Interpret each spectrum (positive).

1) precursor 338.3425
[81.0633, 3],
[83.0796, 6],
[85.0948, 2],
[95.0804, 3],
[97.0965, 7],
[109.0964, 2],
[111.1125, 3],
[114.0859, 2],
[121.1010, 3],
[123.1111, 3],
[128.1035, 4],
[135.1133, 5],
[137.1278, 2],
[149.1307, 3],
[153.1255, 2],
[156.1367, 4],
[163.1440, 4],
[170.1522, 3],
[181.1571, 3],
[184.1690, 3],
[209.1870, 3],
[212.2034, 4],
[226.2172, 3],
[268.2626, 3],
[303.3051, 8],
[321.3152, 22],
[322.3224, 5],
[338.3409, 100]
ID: Losses from the precursor: NH3 to 321.3152, H2O + NH3 to 303.3051. Fragment formulas: 321.3152 C22H41O+, 303.3051 C22H39+, 226.2172 C14H28NO+, 209.1870 C14H25O+, 156.1367 C9H18NO+, 121.1010 C9H13+. Likely the lipid FA 22:1 amide (C22H43NO, [M+H]+). Elutes at 5.9 min.

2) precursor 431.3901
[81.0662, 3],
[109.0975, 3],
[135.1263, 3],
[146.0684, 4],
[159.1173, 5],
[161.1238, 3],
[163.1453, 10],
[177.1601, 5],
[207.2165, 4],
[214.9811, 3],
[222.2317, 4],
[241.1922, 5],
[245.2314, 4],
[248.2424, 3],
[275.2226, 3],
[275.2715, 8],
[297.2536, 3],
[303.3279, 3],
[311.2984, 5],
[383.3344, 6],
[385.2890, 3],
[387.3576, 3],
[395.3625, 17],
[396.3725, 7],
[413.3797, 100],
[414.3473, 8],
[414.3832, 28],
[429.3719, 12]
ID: Losses from the precursor: H2O to 413.3797. Peaks explained: 413.3797 C29H49O+, 395.3625 C29H47+. Best ion formula, uncertain: C29H51O2+. Elutes at 5.7 min.

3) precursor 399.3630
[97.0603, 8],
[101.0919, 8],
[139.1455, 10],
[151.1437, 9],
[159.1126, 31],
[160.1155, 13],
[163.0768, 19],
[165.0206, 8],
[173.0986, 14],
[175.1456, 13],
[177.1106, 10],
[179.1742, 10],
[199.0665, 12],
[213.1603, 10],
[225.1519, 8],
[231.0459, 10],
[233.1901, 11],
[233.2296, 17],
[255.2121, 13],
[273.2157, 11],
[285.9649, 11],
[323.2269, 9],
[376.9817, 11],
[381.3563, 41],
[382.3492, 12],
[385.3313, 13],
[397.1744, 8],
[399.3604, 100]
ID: Best ion formula, uncertain: C28H47O+. This scan alone may not settle the call. Elutes at 5.8 min.

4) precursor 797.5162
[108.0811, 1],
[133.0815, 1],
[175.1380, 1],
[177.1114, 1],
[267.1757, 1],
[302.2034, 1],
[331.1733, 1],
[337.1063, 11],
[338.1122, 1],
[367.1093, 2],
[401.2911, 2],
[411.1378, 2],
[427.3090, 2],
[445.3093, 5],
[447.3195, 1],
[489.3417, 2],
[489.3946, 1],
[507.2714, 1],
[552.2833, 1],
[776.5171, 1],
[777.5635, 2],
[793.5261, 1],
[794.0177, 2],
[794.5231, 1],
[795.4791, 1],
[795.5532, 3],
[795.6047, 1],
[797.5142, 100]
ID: Best ion formula, uncertain: C45H75NaO8P+. This ion alone may not settle the call. Elutes at 6.0 min.

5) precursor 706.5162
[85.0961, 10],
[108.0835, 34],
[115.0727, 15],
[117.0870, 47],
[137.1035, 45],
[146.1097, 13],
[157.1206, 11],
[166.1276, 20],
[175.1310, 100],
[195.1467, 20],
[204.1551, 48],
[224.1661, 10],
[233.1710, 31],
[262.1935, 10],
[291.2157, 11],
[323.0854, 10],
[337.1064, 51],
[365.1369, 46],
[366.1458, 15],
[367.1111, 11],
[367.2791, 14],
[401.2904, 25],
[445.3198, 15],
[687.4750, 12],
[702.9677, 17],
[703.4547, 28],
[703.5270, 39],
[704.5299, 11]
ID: Best ion formula, uncertain: C41H73NO6P+. This ion alone may not settle the call. Elutes at 5.9 min.

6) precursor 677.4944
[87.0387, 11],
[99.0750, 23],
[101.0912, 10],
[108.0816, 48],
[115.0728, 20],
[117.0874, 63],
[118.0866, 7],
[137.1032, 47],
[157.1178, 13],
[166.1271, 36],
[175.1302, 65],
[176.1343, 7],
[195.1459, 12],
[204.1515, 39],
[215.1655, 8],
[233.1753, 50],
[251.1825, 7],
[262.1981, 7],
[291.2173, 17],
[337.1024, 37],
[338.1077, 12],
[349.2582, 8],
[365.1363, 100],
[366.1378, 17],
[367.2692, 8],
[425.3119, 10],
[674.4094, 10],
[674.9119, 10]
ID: Low-mass fragments fit 118.0866 C5H12NO2+, 108.0816 C7H10N+. Elutes at 5.8 min.

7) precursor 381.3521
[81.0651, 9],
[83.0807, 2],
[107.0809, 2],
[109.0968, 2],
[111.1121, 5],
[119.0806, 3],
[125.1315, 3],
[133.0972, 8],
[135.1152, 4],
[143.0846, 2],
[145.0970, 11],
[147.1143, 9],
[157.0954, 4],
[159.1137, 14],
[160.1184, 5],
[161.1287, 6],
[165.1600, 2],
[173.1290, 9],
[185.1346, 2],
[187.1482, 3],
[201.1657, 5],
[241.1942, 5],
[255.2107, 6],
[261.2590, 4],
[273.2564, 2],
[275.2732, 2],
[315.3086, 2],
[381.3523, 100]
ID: Best ion formula, uncertain: C28H45+. This scan alone may not settle the call. Elutes at 5.8 min.

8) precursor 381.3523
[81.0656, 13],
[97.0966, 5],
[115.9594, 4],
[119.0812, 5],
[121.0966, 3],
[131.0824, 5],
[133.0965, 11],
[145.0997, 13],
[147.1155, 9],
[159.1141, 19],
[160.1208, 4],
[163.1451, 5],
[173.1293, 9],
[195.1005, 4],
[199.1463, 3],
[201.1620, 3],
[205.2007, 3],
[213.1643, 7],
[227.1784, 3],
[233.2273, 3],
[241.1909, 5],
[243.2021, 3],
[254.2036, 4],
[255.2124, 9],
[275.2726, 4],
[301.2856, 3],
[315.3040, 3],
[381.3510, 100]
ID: Best ion formula, uncertain: C28H45+. This scan alone may not settle the call. Elutes at 5.8 min.

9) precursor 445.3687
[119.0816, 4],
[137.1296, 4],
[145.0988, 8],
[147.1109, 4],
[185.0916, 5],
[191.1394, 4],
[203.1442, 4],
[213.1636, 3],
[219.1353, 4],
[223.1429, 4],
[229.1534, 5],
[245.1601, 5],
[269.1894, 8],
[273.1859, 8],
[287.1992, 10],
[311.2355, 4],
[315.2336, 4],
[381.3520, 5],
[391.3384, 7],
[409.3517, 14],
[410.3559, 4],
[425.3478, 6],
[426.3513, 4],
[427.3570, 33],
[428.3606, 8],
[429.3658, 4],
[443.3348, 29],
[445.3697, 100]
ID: Losses from the precursor: H2O to 427.3570, 3 H2O to 391.3384, CH2O2 + H2O to 381.3520. Best ion formula, uncertain: C29H49O3+. Elutes at 5.7 min.

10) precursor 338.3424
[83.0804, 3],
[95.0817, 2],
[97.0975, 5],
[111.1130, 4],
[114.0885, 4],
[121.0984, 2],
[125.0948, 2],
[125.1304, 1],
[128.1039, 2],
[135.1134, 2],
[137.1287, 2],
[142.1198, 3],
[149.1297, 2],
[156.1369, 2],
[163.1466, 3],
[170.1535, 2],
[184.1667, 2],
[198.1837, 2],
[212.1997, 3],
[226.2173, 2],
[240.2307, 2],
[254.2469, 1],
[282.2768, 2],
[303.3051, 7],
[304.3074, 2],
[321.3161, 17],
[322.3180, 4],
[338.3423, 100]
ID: Losses from the precursor: NH3 to 321.3161, H2O + NH3 to 303.3051, C4H8 to 282.2768. Likely the lipid FA 22:1 amide (C22H43NO, [M+H]+). This scan alone may not settle the call. Elutes at 5.9 min.

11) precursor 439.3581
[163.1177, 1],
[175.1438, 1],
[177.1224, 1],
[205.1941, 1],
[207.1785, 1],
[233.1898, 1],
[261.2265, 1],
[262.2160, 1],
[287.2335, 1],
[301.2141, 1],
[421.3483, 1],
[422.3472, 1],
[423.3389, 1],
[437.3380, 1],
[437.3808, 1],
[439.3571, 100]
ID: Losses from the precursor: H2O to 421.3483. Main product ions: 421.3483 C30H45O+, 301.2141 C20H29O2+, 233.1898 C16H25O+, 205.1941 C15H25+. Best ion formula, uncertain: C30H47O2+. Elutes at 5.9 min.

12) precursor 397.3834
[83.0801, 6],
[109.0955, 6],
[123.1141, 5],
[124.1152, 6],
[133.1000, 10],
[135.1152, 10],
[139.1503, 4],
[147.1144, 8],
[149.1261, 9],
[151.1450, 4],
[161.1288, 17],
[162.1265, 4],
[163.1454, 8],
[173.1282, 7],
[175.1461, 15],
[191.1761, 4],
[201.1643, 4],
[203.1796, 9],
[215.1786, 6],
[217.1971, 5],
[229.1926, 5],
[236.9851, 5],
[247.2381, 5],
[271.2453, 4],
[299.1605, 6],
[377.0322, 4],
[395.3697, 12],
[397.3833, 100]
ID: Best ion formula, uncertain: C29H49+. Elutes at 5.9 min.

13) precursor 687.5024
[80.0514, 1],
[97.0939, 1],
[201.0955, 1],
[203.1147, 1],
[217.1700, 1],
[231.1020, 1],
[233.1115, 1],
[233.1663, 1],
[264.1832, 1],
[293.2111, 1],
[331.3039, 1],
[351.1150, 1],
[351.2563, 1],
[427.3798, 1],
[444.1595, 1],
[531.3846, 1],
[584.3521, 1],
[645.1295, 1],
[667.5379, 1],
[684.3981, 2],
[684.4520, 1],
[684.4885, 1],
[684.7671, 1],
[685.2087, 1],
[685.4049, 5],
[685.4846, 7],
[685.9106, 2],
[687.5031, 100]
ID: Best ion formula, uncertain: C36H72NaO10+. This ion alone may not settle the call. Elutes at 5.7 min.

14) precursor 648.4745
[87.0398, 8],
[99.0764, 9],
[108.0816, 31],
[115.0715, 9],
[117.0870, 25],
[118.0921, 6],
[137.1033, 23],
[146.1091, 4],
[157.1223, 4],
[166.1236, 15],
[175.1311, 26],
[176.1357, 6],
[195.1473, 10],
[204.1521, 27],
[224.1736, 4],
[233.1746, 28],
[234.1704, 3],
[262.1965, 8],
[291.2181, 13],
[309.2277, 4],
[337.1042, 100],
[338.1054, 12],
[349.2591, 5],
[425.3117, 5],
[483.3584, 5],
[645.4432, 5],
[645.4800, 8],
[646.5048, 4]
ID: Low-mass fragments fit 166.1236 C10H16NO+, 108.0816 C7H10N+. Elutes at 5.7 min.

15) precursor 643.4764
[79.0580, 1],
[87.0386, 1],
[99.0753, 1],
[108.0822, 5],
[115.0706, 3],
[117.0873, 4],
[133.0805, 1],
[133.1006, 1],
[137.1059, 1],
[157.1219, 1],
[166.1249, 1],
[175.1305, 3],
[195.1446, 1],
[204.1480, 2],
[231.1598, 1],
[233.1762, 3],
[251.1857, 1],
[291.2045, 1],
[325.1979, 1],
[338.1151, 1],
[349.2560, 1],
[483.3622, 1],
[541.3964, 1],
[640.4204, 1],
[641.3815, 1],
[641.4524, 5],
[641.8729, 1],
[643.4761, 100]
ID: Best ion formula, uncertain: C36H67O9+. This scan alone may not settle the call. Elutes at 5.7 min.

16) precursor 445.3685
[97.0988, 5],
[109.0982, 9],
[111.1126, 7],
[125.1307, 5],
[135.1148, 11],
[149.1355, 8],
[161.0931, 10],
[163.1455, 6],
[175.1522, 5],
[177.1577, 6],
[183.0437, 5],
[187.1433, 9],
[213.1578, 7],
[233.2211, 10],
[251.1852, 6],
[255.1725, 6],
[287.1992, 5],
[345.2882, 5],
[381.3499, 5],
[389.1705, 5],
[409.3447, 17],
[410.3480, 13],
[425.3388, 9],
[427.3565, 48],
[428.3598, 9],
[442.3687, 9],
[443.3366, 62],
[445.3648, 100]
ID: Losses from the precursor: H2O to 427.3565, 2 H2O to 409.3447. Main product ions: 427.3565 C29H47O2+, 409.3447 C29H45O+, 287.1992 C19H27O2+, 135.1148 C10H15+. Best ion formula, uncertain: C29H49O3+. Elutes at 5.7 min.

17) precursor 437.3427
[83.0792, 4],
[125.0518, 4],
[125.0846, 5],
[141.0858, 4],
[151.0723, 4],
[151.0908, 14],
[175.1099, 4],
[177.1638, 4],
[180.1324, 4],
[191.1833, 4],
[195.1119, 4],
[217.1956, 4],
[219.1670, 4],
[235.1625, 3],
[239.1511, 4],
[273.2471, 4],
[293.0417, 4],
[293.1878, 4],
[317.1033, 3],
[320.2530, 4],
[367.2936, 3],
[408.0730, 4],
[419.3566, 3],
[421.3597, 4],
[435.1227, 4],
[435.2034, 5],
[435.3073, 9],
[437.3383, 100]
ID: Best ion formula, uncertain: C30H45O2+. This scan alone may not settle the call. Elutes at 5.8 min.

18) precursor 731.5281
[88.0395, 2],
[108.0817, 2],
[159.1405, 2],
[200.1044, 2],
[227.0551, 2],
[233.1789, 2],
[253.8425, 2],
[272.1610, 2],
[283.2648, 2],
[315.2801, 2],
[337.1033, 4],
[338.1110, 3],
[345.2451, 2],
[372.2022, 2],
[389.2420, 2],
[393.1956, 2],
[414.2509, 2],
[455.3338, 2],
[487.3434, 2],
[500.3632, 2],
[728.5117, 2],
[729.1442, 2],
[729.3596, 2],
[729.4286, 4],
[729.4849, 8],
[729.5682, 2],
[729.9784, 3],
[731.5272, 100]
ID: Best ion formula, uncertain: C38H76NaO11+. This ion alone may not settle the call. Elutes at 5.7 min.

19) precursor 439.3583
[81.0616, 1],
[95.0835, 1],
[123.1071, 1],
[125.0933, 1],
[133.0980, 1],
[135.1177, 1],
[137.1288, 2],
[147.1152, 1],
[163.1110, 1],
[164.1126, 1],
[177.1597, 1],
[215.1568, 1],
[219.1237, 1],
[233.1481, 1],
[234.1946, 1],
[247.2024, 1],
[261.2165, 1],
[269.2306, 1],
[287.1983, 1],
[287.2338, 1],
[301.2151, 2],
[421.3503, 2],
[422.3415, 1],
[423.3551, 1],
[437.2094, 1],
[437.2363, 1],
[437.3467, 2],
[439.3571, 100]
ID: Fragments: 301.2151 C20H29O2+, 287.2338 C20H31O+, 287.1983 C19H27O2+, 247.2024 C17H27O+, 147.1152 C11H15+, 135.1177 C10H15+. Best ion formula, uncertain: C30H47O2+. Elutes at 5.9 min.

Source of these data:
Organism: Homo sapiens
MS platform: maXis
Sample metadata: material: skin; clinical group: healthy
Data set: DrugMetabolism
Repository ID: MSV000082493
